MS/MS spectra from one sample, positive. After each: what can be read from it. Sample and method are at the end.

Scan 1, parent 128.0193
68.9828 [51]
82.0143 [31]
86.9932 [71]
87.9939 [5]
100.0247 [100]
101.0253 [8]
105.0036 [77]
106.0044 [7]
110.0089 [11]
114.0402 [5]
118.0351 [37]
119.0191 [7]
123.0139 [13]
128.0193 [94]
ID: Likely magnesium adduct ion: MgC3H6NO3+. RT = 32 s

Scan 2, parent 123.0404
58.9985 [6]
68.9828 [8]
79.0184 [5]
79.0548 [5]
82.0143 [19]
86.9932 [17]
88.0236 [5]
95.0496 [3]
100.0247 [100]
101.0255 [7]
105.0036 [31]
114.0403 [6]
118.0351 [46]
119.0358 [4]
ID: Likely magnesium adduct ion: MgC4H7N2O+. RT = 32 s

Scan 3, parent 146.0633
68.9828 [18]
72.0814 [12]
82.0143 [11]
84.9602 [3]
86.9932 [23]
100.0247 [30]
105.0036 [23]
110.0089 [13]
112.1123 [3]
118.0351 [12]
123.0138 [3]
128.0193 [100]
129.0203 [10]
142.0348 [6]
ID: The ion is C6H12NOS+. A better scan would help confirm this. Some main peaks are unassigned, so the spectrum may be mixed. RT = 34 s

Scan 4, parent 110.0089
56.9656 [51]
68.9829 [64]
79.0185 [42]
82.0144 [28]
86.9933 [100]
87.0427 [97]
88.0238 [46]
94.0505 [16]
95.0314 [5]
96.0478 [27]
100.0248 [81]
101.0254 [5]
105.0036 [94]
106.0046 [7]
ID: Likely magnesium adduct ion: MgC3H4NO2+. RT = 34 s

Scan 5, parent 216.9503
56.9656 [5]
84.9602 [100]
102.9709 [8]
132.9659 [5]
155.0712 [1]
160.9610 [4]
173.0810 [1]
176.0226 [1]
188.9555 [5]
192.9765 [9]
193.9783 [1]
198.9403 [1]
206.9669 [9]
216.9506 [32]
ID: Reads as inorganic or metal-containing ion. RT = 36 s

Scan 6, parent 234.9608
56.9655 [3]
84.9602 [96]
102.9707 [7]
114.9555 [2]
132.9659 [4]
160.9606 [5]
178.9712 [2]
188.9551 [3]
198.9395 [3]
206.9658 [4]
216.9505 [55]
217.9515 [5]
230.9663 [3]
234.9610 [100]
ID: Reads as inorganic or metal-containing ion. RT = 36 s

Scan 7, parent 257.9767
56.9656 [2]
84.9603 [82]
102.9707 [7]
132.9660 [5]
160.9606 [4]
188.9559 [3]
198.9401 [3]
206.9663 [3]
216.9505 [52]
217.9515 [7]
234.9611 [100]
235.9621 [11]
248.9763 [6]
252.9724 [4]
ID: Reads as inorganic or metal-containing ion. RT = 36 s

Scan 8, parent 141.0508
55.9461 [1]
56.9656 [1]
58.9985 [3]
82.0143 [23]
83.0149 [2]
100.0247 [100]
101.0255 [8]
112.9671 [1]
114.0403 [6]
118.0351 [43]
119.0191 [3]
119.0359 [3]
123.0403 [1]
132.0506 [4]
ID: Likely magnesium adduct ion: MgC4H9N2O2+. RT = 36 s

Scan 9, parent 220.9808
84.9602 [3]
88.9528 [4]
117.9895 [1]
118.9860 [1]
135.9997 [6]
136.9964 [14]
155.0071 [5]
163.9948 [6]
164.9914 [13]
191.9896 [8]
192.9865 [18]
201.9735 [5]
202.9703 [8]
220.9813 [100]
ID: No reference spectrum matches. Ranked ion formulas (unconfirmed): C7H10BrO3+, score 0.20. Losses from the precursor: H2O to 202.9703, CO to 192.9865. RT = 36 s

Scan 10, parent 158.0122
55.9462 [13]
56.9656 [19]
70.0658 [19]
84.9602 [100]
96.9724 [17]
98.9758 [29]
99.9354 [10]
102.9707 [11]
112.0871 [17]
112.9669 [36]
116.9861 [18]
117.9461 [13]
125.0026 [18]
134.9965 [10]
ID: Reads as inorganic or metal-containing ion. RT = 38 s

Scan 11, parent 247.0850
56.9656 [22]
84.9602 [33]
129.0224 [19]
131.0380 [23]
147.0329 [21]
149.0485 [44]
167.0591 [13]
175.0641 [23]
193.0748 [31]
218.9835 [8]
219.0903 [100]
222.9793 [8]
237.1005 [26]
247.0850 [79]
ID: Likely calcium adduct ion: CaC9H19O5+. RT = 38 s

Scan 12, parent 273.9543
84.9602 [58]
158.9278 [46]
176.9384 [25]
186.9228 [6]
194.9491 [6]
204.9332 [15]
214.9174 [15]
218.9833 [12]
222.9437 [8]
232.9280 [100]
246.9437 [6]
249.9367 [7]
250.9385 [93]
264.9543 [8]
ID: Reads as inorganic or metal-containing ion. RT = 38 s

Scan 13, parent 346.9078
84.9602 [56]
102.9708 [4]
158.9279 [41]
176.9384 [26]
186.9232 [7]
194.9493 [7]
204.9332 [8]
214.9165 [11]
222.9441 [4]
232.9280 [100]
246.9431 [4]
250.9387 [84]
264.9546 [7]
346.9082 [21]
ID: Reads as inorganic or metal-containing ion. RT = 40 s

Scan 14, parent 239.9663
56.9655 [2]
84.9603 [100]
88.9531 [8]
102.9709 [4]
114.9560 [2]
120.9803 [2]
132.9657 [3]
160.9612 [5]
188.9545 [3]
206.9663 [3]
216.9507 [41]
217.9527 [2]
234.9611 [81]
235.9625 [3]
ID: Reads as inorganic or metal-containing ion. RT = 40 s

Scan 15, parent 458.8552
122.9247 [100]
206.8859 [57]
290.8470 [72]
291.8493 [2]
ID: Reads as inorganic or metal-containing ion. RT = 42 s

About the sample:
This injection: run type: pooled QC
Study: MetaboLights MTBLS1550 - GNPS Metabolomics analysis identifies metabolites associated with systemic acquired resistance in Arabidopsis
